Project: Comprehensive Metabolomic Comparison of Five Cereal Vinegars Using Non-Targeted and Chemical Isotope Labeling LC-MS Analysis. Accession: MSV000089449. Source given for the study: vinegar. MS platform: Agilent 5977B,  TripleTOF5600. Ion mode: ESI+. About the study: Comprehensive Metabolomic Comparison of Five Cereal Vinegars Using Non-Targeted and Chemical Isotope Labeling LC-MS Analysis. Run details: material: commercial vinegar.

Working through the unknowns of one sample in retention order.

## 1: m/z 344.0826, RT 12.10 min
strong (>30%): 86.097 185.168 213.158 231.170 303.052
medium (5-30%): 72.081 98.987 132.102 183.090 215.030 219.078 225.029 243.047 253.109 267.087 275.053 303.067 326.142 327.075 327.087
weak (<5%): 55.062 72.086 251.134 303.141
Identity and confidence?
Small ions: 86.097 C5H12N+, 72.081 C4H10N+. Commonly read as 86.097 (leucine or isoleucine immonium), though other structures fit. No confident formula. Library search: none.

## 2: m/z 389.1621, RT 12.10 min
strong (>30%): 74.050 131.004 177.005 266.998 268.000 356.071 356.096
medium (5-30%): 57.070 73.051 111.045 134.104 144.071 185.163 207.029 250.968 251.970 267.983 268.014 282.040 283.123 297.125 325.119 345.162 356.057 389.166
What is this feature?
Small ions: 111.045 C6H7O2+, 57.070 C4H9+. No confident formula. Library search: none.

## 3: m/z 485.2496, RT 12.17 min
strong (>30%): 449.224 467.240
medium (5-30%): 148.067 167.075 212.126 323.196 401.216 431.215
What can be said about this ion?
Neutral losses: H2O to 467.240, C6H10O5 to 323.196. No confident formula. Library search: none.

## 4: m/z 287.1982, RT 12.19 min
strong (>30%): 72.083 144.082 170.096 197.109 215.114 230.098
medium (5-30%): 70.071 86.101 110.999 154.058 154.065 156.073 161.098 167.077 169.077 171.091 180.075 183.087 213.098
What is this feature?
No confident formula. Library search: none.

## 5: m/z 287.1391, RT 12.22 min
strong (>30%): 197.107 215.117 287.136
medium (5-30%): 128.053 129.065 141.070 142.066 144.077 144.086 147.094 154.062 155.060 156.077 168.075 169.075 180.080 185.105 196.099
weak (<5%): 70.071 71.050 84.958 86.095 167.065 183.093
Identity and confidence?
Formula candidates: C16H19N2O3+ (68% of fragment height). Top candidate: [M+H]+ of C16H18N2O3. Assuming C16H19N2O3+: peaks explained: 215.117 C13H15N2O+, 197.107 C13H13N2+, 180.080 C13H10N+, 169.075 C11H9N2+, 155.060 C10H7N2+, 142.066 C10H8N+, 141.070 C11H9+, 129.065 C5H9N2O2+, 71.050 C4H7O+. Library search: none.

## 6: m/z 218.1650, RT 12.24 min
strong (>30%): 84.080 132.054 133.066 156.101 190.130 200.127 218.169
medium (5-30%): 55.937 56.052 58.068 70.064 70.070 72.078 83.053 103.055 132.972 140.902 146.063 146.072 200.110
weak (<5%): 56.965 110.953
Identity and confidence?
Small ions: 103.055 C8H7+, 84.080 C5H10N+. Commonly read as 84.080 (lysine or pipecolate immonium), though other structures fit. No confident formula. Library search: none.

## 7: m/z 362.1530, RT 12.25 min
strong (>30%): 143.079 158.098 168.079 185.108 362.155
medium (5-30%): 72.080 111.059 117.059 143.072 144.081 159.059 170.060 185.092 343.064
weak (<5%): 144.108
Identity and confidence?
Ion formula probably C18H24N3O3S+. (p = 0.53).
Annotated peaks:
  72.080 = C4H10N+
  143.072 = C10H9N+•
  158.098 = C11H12N+
  159.059 = C6H11N2OS+
  168.079 = C9H12O3+•
  185.092 = C8H13N2O3+
  185.108 = C12H13N2+
  362.155 = C18H24N3O3S+ precursor
Candidates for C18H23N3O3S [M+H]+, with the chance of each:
  CSCCC(NC(=O)C1Cc2c([nH]c3ccccc23)C(C)N1)C(=O)O (in silico), p=0.10
  not listed, p=0.90

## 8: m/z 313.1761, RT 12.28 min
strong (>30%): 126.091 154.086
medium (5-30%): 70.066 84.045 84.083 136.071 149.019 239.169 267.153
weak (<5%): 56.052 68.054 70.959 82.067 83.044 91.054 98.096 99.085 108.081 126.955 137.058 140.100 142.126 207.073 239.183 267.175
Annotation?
Ion formula probably C15H25N2O5+. This ion alone may not settle the call. (p = 0.68).
Annotated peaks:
  84.045 = C4H6NO+
  126.091 = C7H12NO+
  149.019 = C3H5N2O5+
  154.086 = C8H12NO2+

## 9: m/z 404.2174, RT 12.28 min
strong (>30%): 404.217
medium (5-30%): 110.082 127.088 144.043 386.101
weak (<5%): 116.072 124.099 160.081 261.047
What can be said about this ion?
Ion formula probably C19H31N3NaO5+. This ion alone may not settle the call. (p = 0.87).
Annotated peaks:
  127.088 = C6H11N2O+
  144.043 = C7H7NNaO+
  261.047 = C10H10N2NaO5+
  404.217 = C19H31N3NaO5+ precursor

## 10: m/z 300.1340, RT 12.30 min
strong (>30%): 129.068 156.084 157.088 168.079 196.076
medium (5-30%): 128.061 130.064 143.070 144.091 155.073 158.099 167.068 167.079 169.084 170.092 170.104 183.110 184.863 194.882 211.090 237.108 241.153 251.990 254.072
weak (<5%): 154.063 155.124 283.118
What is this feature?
Ion formula probably C16H18N3O3+. A better scan would help confirm this.

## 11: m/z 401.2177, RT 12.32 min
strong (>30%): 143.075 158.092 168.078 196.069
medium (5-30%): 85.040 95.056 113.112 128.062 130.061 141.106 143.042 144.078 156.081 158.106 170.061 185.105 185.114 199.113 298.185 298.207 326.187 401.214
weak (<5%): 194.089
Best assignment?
Neutral losses: C2H5NO2 to 326.187. Small ions: 158.092 C6H12N3O2+, 156.081 C11H10N+, 85.040 C3H5N2O+. No confident formula. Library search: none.

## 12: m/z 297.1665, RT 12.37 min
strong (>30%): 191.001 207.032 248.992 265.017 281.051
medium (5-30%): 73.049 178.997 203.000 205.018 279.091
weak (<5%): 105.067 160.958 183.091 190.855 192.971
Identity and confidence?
Reads as siloxane background ion. (p = 0.95)

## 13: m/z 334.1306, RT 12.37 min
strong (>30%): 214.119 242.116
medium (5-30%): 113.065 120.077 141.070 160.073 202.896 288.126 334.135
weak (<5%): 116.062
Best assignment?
Neutral losses: CH2O2 to 288.126. Small ions: 141.070 C11H9+. No confident formula. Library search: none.

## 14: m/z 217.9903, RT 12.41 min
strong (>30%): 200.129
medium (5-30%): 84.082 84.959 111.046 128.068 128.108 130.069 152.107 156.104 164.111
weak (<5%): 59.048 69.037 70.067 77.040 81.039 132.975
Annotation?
No confident formula. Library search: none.

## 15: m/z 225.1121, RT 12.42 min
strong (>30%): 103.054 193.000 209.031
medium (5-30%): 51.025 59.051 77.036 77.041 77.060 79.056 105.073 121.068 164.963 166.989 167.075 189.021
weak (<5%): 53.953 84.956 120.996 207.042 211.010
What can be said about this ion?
Ion formula probably C12H17O4+. This ion alone may not settle the call. Much of the strong signal is not assigned to this ion.
